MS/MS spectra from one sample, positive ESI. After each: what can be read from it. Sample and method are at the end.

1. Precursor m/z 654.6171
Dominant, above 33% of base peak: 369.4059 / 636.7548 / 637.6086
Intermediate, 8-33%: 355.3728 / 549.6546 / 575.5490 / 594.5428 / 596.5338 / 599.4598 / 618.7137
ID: Best ion formula, uncertain: C44H80NO2+. A better scan would help confirm this. It comes off at 73.0 min.

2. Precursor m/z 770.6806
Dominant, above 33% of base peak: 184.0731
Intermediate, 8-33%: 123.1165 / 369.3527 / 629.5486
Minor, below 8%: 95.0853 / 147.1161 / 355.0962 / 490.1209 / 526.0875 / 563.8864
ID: Small ions: 147.1161 C11H15+, 123.1165 C9H15+, 95.0853 C7H11+. It comes off at 73.2 min.

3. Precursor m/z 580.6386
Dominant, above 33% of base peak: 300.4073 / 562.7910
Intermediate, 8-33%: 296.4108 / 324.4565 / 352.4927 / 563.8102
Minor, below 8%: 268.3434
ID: Composition C39H82NO+; not identified further. A better scan would help confirm this. It comes off at 73.2 min.

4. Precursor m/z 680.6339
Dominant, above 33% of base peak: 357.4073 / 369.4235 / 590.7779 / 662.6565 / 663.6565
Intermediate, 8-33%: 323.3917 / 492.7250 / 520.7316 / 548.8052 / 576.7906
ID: Best ion formula, uncertain: C46H82NO2+. A better scan would help confirm this. Some main peaks are unassigned, so the spectrum may be mixed. It comes off at 73.2 min.

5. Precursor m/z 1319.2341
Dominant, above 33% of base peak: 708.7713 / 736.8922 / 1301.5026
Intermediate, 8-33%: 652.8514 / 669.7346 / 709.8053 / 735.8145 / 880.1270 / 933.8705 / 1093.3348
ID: Best ion formula, uncertain: C90H160NO4+. Another ion of the same compound would help confirm this. Some main peaks are unassigned, so the spectrum may be mixed. It comes off at 73.3 min.

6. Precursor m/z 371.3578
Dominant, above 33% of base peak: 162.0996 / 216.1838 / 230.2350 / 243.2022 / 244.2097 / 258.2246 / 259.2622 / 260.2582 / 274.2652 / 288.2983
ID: Best ion formula, uncertain: C27H45+. What was isolated is the M+2 isotope of that ion. It comes off at 73.3 min.

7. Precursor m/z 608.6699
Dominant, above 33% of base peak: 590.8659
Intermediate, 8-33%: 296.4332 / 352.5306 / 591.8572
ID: Best ion formula, uncertain: C41H86NO+. A better scan would help confirm this. It comes off at 73.3 min.

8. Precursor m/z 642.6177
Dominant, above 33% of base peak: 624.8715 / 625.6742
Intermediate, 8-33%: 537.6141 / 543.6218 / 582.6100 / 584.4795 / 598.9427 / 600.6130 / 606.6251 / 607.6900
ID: Best ion formula, uncertain: C43H80NO2+. It comes off at 73.4 min.

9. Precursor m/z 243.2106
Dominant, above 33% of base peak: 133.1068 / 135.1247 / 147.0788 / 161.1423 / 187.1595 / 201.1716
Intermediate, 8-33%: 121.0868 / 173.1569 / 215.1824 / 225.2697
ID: Composition C18H27+; not identified further. A better scan would help confirm this. Some main peaks are unassigned, so the spectrum may be mixed. It comes off at 73.4 min.

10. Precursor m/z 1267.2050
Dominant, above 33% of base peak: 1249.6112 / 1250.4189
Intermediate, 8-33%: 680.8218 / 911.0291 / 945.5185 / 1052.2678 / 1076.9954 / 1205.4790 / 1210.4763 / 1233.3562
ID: Best ion formula, uncertain: C86H156NO4+. Another ion of the same compound would help confirm this. Some main peaks are unassigned, so the spectrum may be mixed. It comes off at 73.5 min.

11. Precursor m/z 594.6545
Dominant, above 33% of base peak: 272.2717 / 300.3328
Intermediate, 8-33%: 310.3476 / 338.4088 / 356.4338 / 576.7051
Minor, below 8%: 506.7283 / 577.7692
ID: Best ion formula, uncertain: C40H84NO+. Some main peaks are unassigned, so the spectrum may be mixed. It comes off at 73.6 min.

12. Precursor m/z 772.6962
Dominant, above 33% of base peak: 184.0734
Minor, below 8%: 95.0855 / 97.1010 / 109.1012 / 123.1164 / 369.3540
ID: Small ions: 123.1164 C9H15+, 109.1012 C8H13+, 95.0855 C7H11+. It comes off at 73.7 min.

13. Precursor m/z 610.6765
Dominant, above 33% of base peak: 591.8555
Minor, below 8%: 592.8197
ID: Reads as inorganic or metal-containing ion. A better scan would help confirm this. (p = 0.78). It comes off at 73.7 min.

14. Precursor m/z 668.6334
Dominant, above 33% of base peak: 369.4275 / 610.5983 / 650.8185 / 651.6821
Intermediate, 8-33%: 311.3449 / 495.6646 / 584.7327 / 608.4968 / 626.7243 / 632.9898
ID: Best ion formula, uncertain: C45H82NO2+. A better scan would help confirm this. Some main peaks are unassigned, so the spectrum may be mixed. It comes off at 73.7 min.

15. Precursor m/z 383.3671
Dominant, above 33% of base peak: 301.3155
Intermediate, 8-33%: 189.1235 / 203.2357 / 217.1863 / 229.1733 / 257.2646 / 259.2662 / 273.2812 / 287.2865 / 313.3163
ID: Composition C28H47+; not identified further. A better scan would help confirm this. Some main peaks are unassigned, so the spectrum may be mixed. It comes off at 73.8 min.

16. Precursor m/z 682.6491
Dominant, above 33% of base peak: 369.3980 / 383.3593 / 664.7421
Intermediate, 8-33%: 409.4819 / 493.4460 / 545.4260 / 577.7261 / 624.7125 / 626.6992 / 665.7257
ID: Best ion formula, uncertain: C46H84NO2+. It comes off at 73.8 min.

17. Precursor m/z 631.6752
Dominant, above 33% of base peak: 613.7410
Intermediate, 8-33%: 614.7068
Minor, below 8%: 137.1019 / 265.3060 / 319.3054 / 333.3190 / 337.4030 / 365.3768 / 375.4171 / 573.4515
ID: Composition C44H87O+; not identified further. A better scan would help confirm this. Some main peaks are unassigned, so the spectrum may be mixed. It comes off at 73.9 min.

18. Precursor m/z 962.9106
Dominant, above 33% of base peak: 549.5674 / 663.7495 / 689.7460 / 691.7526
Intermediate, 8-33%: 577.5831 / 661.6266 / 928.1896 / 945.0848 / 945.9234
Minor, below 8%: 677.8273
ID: Best ion formula, uncertain: C61H120NO6+. It comes off at 74.1 min.

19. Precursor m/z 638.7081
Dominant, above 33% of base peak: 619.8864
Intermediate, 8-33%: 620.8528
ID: Reads as inorganic or metal-containing ion. A better scan would help confirm this. (p = 0.65). It comes off at 74.1 min.

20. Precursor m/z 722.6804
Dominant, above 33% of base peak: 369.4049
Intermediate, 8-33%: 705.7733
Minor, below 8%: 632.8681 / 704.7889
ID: Best ion formula, uncertain: C49H88NO2+. A better scan would help confirm this. Some main peaks are unassigned, so the spectrum may be mixed. It comes off at 74.2 min.

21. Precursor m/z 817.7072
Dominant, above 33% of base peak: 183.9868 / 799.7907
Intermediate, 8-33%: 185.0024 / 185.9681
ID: Best ion formula, uncertain: C47H96N2O6P+. What was isolated is the M+2 isotope of that ion. It comes off at 74.3 min.

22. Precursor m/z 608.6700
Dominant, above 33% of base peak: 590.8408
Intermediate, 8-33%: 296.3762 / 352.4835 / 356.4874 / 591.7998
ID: Best ion formula, uncertain: C41H86NO+. A better scan would help confirm this. It comes off at 74.4 min.

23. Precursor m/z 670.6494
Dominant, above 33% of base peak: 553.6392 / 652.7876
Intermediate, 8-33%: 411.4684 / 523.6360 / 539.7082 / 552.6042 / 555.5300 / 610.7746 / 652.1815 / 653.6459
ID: Best ion formula, uncertain: C45H84NO2+. Some main peaks are unassigned, so the spectrum may be mixed. It comes off at 74.4 min.

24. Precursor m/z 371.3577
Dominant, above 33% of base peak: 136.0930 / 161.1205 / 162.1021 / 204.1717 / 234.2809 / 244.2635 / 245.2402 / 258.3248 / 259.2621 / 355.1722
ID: Best ion formula, uncertain: C27H45+. What was isolated is the M+2 isotope of that ion. It comes off at 74.4 min.

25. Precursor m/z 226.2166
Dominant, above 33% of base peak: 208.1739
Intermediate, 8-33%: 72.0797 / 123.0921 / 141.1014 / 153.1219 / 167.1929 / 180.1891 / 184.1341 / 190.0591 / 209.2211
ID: Best ion formula, uncertain: C14H28NO+. Some main peaks are unassigned, so the spectrum may be mixed. It comes off at 74.6 min.

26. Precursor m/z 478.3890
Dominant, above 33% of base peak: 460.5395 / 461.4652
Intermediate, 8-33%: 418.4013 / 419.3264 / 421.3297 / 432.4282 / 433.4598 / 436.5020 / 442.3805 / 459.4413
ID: Best ion formula, uncertain: C29H52NO4+. Some main peaks are unassigned, so the spectrum may be mixed. It comes off at 74.6 min.

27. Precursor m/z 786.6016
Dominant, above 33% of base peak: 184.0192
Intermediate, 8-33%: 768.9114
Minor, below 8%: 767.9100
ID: Best ion formula, uncertain: C44H85NO8P+. A better scan would help confirm this. Some main peaks are unassigned, so the spectrum may be mixed. It comes off at 74.7 min.

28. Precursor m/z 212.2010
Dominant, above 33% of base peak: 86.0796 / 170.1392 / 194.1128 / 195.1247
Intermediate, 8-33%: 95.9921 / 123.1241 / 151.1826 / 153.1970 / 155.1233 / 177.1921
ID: Best ion formula, uncertain: C13H26NO+. Some main peaks are unassigned, so the spectrum may be mixed. It comes off at 75.0 min.

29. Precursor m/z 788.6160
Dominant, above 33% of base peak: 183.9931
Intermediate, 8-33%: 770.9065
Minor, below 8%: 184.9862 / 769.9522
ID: Best ion formula, uncertain: C44H87NO8P+. A better scan would help confirm this. It comes off at 75.0 min.

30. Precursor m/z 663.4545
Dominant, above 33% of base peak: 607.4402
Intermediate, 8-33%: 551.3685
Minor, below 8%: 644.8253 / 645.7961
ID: Composition C42H64O4P+; not identified further. A better scan would help confirm this. Some main peaks are unassigned, so the spectrum may be mixed. It comes off at 75.0 min.

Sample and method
Sample origin: Homo sapiens
MS platform: LTQ Orbitrap Velos
Preparation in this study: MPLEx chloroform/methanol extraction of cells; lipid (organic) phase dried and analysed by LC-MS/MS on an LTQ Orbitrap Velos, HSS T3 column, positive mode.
Sample: time: 48 h; treatment: mock infection (no virus); method: lipidomics LC-MS/MS, positive mode, HSS T3, LTQ Orbitrap Velos; material: primary lung fibroblasts
Project: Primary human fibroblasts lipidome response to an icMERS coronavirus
